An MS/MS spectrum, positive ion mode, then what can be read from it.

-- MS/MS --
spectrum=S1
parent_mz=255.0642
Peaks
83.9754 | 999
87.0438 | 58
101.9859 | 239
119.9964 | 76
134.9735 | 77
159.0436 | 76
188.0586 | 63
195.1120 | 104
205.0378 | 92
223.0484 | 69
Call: Probably not a sample metabolite as such: calcium adduct ion, CaC9H15N2O4+. Estimated probability 0.52. Retention 709 s.

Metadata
Source: Archangium primigenium
Instrument: Orbitrap Fusion
Run details: method: Orbitrap Fusion
Dataset: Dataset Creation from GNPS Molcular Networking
Keywords: Archangium
MassIVE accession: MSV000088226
